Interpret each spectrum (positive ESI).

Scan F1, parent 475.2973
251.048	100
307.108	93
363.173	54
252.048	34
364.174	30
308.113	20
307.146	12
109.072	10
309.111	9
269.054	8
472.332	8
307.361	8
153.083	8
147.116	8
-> Ion formula C28H44O4P+; adduct and structure open. This scan alone may not settle the call. Estimated probability 0.90. Eluted at 8.7 min.
Peak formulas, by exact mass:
  m/z 147.116 C11H15+
  m/z 307.108 C16H20O4P+ (loss of C12H24)
  m/z 307.146 C17H24O3P+ (loss of C11H20O)
  m/z 363.173 C20H28O4P+ (loss of C8H16)
Ranked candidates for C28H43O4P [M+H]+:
  bis(4-tert-butylphenyl) 2-ethylhexyl phosphate, CCCCC(CC)COP(=O)(Oc1ccc(C(C)(C)C)cc1)Oc1ccc(C(C)(C)C)cc1: 24%
  CC(C)(C)CC(C)(C)c1ccc(OP(=O)(O)Oc2ccc(C(C)(C)CC(C)(C)C)cc2)cc1: 19%
  bis(4-octylphenyl) hydrogen phosphate, CCCCCCCCc1ccc(OP(=O)(O)Oc2ccc(CCCCCCCC)cc2)cc1: 4%
  2-hexyldecyl diphenyl phosphate, CCCCCCCCC(CCCCCC)COP(=O)(Oc1ccccc1)Oc1ccccc1: 3%
  bis(2,4-ditert-butylphenyl) hydrogen phosphate, CC(C)(C)c1ccc(OP(=O)(O)Oc2ccc(C(C)(C)C)cc2C(C)(C)C)c(C(C)(C)C)c1: 3%
  other: 47%

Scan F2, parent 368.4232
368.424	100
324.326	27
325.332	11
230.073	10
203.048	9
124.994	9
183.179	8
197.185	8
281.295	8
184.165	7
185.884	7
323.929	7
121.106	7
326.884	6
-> Ion formula probably C25H54N+. This scan alone may not settle the call. Eluted at 8.9 min.

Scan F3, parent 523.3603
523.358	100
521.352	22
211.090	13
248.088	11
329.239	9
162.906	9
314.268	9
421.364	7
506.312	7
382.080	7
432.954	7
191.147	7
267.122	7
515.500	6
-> Ion formula probably C28H52NaO7+. Eluted at 9.2 min.

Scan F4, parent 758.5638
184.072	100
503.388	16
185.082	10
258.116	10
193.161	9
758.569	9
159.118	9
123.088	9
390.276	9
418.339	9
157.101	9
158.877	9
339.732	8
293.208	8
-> C42H81NO8P+; most likely C42H80NO8P as [M+H]+. No structure assigned. This scan alone may not settle the call. Estimated probability 0.86. Eluted at 9.3 min.
Peak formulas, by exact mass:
  m/z 157.101 C12H13+
  m/z 184.072 C5H15NO4P+
  m/z 185.082 C9H13O4+
  m/z 390.276 C20H41NO4P+
  m/z 503.388 C28H56O5P+
  m/z 758.569 C42H81NO8P+ (precursor)

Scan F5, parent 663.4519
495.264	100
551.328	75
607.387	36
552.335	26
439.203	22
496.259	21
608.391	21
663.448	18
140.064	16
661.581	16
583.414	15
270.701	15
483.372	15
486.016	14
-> Likely Tris(2,4-di-tert-butylphenyl)phosphate, CC(C)(C)c1ccc(OP(=O)(Oc2ccc(C(C)(C)C)cc2C(C)(C)C)Oc2ccc(C(C)(C)C)cc2C(C)(C)C)c(C(C)(C)C)c1 or a close isomer (C42H63O4P, [M+H]+). Eluted at 9.4 min.

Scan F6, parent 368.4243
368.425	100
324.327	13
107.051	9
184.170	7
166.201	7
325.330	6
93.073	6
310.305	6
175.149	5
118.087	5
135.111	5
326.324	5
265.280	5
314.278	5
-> Ion formula probably C25H54N+. This scan alone may not settle the call. Eluted at 9.4 min.

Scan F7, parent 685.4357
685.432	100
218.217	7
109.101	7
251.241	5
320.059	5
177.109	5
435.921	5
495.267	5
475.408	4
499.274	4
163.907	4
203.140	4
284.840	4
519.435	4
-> Ion formula C42H63NaO4P+; adduct and structure open. This ion alone may not settle the call. Eluted at 9.5 min.

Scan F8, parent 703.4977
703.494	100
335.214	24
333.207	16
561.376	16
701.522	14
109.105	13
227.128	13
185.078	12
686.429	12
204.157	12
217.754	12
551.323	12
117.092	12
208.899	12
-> Ion formula probably C36H72NaO11+. This ion alone may not settle the call. Eluted at 9.6 min.

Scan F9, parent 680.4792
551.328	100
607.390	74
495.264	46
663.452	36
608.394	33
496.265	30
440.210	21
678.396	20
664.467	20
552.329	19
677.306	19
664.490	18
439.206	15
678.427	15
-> Ion formula probably C42H67NO4P+. Estimated probability 0.77. Eluted at 9.6 min.
Peak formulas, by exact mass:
  m/z 440.210 C26H33O4P+•
  m/z 495.264 C30H40O4P+ (loss of C12H27N)
  m/z 551.328 C34H48O4P+ (loss of C8H19N)
  m/z 607.390 C38H56O4P+ (loss of C4H11N)
  m/z 663.452 C42H64O4P+ (loss of NH3)
Ranked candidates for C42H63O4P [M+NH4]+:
  Tris(2,4-di-tert-butylphenyl)phosphate, CC(C)(C)c1ccc(OP(=O)(Oc2ccc(C(C)(C)C)cc2C(C)(C)C)Oc2ccc(C(C)(C)C)cc2C(C)(C)C)c(C(C)(C)C)c1: 43%
  other: 57%

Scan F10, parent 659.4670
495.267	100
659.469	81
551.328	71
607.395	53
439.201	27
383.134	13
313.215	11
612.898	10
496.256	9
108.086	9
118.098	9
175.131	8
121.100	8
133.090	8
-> By mass alone: 118.098 C4H12N3O+. Eluted at 9.6 min.

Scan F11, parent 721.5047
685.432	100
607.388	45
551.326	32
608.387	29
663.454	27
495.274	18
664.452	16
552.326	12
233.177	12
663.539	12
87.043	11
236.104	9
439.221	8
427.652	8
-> Ion formula probably C44H70N2O4P+. This ion alone may not settle the call. Estimated probability 0.77. Eluted at 9.7 min.
Peak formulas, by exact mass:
  m/z 236.104 C9H19NO4P+
  m/z 495.274 C29H40N2O3P+
  m/z 551.326 C34H48O4P+ (loss of C10H22N2)
  m/z 552.326 C33H47NO4P+ (loss of C11H23N)
  m/z 607.388 C38H56O4P+ (loss of C6H14N2)
  m/z 608.387 C37H55NO4P+ (loss of C7H15N)
  m/z 663.454 C42H64O4P+ (loss of C2H6N2)

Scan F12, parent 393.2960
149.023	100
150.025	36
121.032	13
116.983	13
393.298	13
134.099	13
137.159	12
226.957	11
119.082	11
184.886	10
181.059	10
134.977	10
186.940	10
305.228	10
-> Ion formula C22H42NaO4+; adduct and structure open. This scan alone may not settle the call. Eluted at 9.9 min.

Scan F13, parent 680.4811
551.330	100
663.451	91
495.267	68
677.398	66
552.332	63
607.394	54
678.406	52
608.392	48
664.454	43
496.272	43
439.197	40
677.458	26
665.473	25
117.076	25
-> Likely Tris(2,4-di-tert-butylphenyl)phosphate, CC(C)(C)c1ccc(OP(=O)(Oc2ccc(C(C)(C)C)cc2C(C)(C)C)Oc2ccc(C(C)(C)C)cc2C(C)(C)C)c(C(C)(C)C)c1 (C42H63O4P, [M+NH4]+). Eluted at 10.1 min.

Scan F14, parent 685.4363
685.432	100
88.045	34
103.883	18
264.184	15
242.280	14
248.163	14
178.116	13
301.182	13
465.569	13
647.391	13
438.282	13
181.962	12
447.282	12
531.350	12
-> Ion formula probably C42H63NaO4P+. This ion alone may not settle the call. Some main peaks are unassigned, so the spectrum may be mixed. Eluted at 10.3 min.

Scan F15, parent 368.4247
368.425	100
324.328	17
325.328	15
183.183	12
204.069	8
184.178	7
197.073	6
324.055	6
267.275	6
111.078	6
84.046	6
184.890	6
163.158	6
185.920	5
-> Ion formula probably C25H54N+. Eluted at 10.5 min.

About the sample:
Source: Mus musculus
Mass spectrometer: maXis
Preparation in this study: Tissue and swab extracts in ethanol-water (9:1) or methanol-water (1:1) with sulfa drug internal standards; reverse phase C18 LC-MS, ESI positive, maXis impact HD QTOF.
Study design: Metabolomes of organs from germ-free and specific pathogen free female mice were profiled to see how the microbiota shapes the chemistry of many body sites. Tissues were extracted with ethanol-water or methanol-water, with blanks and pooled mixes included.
Genotype: germ free
Method: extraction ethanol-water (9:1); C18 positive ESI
Extract: ethanol-water (9:1)
Sex: female
Health: healthy
Dataset: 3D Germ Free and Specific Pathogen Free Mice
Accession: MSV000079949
